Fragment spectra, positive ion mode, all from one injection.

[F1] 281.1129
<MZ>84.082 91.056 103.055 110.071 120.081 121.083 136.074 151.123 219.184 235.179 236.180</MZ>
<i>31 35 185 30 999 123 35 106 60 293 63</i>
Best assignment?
Ion C13H17N2O5+, likely [M+H]+ of C13H16N2O5; structure open. A better scan would help confirm this. (p = 0.83). Elutes at 0.4 min.
Ranked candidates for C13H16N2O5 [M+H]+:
  beta-aspartyl-phenylalanine, NC(CC(=O)NC(Cc1ccccc1)C(=O)O)C(=O)O: 43%
  Asp-Phe, NC(CC(=O)O)C(=O)NC(Cc1ccccc1)C(=O)O: 5%
  not listed: 52%

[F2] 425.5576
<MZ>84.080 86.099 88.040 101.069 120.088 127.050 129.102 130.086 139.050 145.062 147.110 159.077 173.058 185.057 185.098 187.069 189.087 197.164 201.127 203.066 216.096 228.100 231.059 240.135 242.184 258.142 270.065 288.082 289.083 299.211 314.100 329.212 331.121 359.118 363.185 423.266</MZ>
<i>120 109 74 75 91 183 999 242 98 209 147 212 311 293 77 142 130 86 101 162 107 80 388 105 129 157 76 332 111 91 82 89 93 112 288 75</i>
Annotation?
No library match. Formula: undetermined. By mass alone: 88.040 C3H6NO2+, 84.080 C5H10N+. Elutes at 2.7 min.

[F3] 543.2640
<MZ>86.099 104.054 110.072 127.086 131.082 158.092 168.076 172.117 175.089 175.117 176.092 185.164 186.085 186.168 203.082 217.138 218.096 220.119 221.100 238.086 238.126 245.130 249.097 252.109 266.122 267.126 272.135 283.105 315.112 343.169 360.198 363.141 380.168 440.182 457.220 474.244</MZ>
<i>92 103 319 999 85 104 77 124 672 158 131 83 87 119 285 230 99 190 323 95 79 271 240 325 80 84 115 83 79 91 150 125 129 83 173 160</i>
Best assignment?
Ion formula probably C24H39N4O10+. This ion alone may not settle the call. (p = 0.69). Elutes at 2.7 min.

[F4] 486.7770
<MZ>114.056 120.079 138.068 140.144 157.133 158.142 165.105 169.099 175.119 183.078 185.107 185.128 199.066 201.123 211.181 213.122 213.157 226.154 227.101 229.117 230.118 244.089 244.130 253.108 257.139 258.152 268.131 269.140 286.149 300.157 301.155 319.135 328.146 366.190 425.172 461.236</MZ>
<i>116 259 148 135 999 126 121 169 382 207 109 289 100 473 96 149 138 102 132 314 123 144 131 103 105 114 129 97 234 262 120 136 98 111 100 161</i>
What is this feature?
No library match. Formula: undetermined. By mass alone: 140.144 C9H18N+, 114.056 C5H8NO2+. Elutes at 3.0 min.

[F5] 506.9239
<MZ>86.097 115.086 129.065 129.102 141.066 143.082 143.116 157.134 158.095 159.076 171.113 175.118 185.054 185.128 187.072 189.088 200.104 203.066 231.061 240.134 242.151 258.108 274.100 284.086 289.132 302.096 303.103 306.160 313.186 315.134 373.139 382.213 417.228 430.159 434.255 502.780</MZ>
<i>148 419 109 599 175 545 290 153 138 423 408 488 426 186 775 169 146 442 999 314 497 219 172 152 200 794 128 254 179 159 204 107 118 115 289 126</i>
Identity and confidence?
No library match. Formula: undetermined. By mass alone: 115.086 C5H11N2O+, 86.097 C5H12N+. Elutes at 3.1 min.

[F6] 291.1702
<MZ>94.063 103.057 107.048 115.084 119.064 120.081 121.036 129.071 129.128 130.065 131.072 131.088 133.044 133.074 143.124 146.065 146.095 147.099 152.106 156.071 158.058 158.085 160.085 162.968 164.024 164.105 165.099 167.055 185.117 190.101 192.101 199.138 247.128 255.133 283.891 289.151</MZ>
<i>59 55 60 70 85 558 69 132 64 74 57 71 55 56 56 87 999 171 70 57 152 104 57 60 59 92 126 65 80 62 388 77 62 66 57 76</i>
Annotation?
Assigned ions: 192.101 C11H14NO2+, 158.058 C10H8NO+, 146.095 C10H12N+, 120.081 C8H10N+. Ion C16H23N2O3+, likely [M+H]+ of C16H22N2O3; structure open. Likely class: Carboxylic acids and derivatives. (p = 0.84). Elutes at 3.1 min.

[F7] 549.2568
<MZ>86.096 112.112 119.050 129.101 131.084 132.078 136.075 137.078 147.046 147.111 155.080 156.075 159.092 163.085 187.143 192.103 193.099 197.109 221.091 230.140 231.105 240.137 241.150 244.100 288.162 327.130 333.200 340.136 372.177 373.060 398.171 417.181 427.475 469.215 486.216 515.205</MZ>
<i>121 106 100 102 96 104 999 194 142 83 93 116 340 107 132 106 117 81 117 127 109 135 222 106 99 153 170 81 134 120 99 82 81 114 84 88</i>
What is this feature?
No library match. Formula: undetermined. By mass alone: 147.111 C6H15N2O2+, 112.112 C7H14N+, 86.096 C5H12N+. Elutes at 3.4 min.

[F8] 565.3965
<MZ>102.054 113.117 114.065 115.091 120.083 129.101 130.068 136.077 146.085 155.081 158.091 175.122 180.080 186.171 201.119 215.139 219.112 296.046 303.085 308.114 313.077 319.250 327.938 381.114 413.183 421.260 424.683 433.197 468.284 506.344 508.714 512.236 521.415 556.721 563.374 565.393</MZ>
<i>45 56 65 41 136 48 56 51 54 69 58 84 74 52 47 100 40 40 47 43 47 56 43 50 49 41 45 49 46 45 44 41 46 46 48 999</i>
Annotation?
Ion formula probably C30H53N4O6+. A better scan would help confirm this. Elutes at 3.9 min.

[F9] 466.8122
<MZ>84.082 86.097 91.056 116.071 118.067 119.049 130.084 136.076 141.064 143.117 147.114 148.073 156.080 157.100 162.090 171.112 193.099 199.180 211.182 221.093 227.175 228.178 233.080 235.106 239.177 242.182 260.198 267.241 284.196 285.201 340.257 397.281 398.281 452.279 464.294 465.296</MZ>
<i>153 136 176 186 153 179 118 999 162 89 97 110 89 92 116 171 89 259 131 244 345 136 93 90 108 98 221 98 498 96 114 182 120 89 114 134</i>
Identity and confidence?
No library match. Formula: undetermined. By mass alone: 116.071 C5H10NO2+, 86.097 C5H12N+, 84.082 C5H10N+. Commonly read as 84.082 (lysine or pipecolate immonium), though other structures fit. Elutes at 4.2 min.

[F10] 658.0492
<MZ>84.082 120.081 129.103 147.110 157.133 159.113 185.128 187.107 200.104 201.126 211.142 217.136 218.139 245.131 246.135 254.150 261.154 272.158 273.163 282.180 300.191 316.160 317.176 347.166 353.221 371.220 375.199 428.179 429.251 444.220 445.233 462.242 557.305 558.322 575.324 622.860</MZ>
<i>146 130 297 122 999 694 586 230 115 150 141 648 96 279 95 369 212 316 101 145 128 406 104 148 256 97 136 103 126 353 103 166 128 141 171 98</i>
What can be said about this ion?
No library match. Formula: undetermined. By mass alone: 84.082 C5H10N+. Elutes at 4.3 min.

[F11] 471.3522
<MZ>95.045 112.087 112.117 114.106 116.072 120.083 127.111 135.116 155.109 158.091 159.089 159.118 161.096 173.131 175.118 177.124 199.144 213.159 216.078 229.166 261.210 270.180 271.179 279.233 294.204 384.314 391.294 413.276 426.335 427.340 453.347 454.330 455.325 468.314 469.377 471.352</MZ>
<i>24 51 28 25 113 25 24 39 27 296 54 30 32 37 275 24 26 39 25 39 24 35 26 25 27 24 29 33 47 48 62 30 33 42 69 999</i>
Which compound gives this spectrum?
Fragments: 175.118 C6H15N4O2+, 158.091 C6H12N3O2+. Ion formula probably C24H47N4O5+. (p = 0.77). Elutes at 4.5 min.
Ranked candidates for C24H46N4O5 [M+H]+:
  N=C(N)NCCCC(NC(=O)CCCCCCCCCCCCCCCCC(=O)O)C(=O)O (in silico): 10%
  not listed: 90%

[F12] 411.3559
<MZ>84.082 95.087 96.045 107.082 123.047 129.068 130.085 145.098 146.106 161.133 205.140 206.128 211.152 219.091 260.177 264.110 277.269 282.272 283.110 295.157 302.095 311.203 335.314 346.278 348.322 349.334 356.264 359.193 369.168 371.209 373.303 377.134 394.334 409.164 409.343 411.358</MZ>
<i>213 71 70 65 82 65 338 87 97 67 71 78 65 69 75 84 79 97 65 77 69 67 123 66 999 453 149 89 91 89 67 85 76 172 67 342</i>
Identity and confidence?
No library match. Tentative formulas, best first: C24H47N2O3+, score 0.41. By mass alone: 84.082 C5H10N+. Commonly read as 84.082 (lysine or pipecolate immonium), though other structures fit. Elutes at 5.8 min.

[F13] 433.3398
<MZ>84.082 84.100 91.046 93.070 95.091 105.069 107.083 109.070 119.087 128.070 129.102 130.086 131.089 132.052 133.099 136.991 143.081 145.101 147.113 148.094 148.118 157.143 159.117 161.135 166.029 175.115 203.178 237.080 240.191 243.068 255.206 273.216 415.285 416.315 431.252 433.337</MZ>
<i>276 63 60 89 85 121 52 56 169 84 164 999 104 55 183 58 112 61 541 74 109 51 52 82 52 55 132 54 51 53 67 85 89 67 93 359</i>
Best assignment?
Assigned ions: 147.113 C6H15N2O2+, 133.099 C10H13+, 130.086 C6H12NO2+, 84.082 C5H10N+. Probably FA 20:4 amide of lysine, C26H44N2O3, as [M+H]+. (p = 0.89). Elutes at 6.0 min.

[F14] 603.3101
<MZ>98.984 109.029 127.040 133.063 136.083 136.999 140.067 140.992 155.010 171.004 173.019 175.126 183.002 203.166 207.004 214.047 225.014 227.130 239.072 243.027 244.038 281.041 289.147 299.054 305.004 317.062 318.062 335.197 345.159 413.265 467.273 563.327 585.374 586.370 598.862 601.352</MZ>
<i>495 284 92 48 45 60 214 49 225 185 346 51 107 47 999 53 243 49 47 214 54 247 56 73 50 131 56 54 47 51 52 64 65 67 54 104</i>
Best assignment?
Fragment formulas: 225.014 C6H10O7P+, 207.004 C6H8O6P+, 173.019 C3H10O6P+, 155.010 C3H8O5P+, 109.029 C6H5O2+, 98.984 H4O4P+. Ion formula probably C26H52O13P+. (p = 0.54). Elutes at 6.1 min.

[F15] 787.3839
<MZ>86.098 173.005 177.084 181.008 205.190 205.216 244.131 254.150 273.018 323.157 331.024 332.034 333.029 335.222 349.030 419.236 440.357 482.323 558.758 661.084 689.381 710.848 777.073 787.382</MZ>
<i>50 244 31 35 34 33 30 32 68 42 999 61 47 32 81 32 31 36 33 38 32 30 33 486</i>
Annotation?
Ion C40H60NaO14+, likely [M+Na]+ of C40H60O14; structure open. This ion alone may not settle the call. (p = 0.78). Elutes at 6.2 min.

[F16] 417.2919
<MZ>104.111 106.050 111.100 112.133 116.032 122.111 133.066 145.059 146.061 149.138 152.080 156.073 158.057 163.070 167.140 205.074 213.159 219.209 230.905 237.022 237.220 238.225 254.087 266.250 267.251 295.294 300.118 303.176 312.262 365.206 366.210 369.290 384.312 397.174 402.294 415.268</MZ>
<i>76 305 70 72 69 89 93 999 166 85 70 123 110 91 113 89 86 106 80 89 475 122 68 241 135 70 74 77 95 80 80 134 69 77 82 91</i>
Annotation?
Ion formula probably C21H41N2O6+. A better scan would help confirm this. (p = 0.72). Elutes at 6.3 min.

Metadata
Species: Mus musculus
Instrument: impact
Extract: methanol-water (1:1)
Health: healthy
Method: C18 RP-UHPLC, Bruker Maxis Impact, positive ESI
Material: caecum tissue
Data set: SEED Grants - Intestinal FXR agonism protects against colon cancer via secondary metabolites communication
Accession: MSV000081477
